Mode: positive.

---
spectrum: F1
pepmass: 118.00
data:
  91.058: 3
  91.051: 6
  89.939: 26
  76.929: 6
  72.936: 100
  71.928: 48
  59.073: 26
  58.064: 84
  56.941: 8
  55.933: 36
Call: Reads as inorganic or metal-containing ion. Observed at 9.7 min.

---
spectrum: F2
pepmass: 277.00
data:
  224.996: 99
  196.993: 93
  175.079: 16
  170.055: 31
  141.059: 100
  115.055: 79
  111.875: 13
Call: Reads as inorganic or metal-containing ion. A better scan would help confirm this. The spectrum may be mixed. Observed at 9.7 min.

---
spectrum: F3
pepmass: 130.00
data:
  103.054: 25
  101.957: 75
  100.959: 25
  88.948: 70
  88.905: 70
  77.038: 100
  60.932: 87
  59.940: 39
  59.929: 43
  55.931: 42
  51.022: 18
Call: Reads as inorganic or metal-containing ion. A better scan would help confirm this. The spectrum may be mixed. Observed at 9.7 min.

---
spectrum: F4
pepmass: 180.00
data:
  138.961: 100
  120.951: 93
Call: Reads as inorganic or metal-containing ion. A better scan would help confirm this. Observed at 9.7 min.

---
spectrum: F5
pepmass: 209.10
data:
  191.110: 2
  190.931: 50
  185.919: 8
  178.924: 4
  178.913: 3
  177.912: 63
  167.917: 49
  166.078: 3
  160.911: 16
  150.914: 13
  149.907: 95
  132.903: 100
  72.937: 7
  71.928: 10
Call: Reads as inorganic or metal-containing ion. Observed at 9.7 min.

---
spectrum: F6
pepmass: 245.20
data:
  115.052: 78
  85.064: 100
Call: Reads as inorganic or metal-containing ion. A better scan would help confirm this. The spectrum may be mixed. Observed at 9.7 min.

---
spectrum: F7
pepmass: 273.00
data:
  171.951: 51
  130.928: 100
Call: Reads as inorganic or metal-containing ion. A better scan would help confirm this. Observed at 9.8 min.

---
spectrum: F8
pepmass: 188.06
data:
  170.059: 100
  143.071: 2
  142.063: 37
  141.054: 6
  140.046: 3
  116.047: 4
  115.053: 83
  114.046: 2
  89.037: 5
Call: Reads as inorganic or metal-containing ion. A better scan would help confirm this. Observed at 9.8 min.

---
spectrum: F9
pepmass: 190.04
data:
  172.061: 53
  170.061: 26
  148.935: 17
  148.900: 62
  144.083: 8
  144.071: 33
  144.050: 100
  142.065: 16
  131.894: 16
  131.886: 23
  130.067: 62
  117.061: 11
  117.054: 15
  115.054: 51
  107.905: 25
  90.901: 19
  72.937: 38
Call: Reads as inorganic or metal-containing ion. A better scan would help confirm this. Observed at 9.8 min.

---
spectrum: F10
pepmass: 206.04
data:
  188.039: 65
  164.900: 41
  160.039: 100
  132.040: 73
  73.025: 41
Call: Reads as inorganic or metal-containing ion. A better scan would help confirm this. Observed at 9.8 min.

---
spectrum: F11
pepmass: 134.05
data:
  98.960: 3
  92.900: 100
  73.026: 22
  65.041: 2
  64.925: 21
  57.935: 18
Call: Reads as inorganic or metal-containing ion. Observed at 9.8 min.

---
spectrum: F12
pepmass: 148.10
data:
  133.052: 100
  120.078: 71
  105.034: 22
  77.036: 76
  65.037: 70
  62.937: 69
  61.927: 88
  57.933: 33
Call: Reads as inorganic or metal-containing ion. A better scan would help confirm this. Observed at 9.8 min.

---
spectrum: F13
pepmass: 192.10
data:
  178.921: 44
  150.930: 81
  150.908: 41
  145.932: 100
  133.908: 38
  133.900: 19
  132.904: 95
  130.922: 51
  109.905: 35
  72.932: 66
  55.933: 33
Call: Reads as inorganic or metal-containing ion. A better scan would help confirm this. Observed at 9.8 min.

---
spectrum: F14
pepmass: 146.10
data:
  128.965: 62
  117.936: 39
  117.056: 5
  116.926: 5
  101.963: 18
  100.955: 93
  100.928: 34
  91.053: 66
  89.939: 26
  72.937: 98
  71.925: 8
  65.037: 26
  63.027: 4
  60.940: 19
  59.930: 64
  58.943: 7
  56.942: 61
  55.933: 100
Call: Reads as inorganic or metal-containing ion. Observed at 9.8 min.

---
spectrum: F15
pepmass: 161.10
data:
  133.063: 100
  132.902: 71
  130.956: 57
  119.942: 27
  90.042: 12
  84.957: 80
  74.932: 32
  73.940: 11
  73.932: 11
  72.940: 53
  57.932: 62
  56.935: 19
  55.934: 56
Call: Reads as inorganic or metal-containing ion. A better scan would help confirm this. Observed at 9.8 min.

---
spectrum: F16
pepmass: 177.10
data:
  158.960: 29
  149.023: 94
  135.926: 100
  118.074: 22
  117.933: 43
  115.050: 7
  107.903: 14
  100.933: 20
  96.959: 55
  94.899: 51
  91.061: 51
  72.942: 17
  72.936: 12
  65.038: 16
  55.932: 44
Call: Reads as inorganic or metal-containing ion. A better scan would help confirm this. Observed at 9.8 min.

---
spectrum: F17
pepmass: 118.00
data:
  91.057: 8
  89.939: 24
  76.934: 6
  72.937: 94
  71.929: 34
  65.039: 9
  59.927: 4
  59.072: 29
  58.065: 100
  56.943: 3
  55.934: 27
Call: Reads as inorganic or metal-containing ion. Observed at 9.8 min.

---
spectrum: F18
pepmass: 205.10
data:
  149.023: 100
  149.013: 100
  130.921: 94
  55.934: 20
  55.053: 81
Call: Reads as inorganic or metal-containing ion. A better scan would help confirm this. Observed at 9.8 min.

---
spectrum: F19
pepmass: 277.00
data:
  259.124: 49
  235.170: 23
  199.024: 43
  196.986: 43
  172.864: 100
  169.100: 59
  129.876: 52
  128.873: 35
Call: Reads as inorganic or metal-containing ion. A better scan would help confirm this. Observed at 9.8 min.

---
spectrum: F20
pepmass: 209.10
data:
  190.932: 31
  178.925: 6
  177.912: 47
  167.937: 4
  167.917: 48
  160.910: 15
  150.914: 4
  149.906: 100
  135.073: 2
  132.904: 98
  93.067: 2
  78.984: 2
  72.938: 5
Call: Reads as inorganic or metal-containing ion. Observed at 9.8 min.

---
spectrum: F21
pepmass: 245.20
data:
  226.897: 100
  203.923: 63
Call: Reads as inorganic or metal-containing ion. A better scan would help confirm this. Observed at 9.8 min.

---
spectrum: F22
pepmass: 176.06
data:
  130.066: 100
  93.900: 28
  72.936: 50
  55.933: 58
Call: Reads as inorganic or metal-containing ion. A better scan would help confirm this. Observed at 9.8 min.

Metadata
Mass spectrometer: ABI Sciex 5600 TripleTOF
Preparation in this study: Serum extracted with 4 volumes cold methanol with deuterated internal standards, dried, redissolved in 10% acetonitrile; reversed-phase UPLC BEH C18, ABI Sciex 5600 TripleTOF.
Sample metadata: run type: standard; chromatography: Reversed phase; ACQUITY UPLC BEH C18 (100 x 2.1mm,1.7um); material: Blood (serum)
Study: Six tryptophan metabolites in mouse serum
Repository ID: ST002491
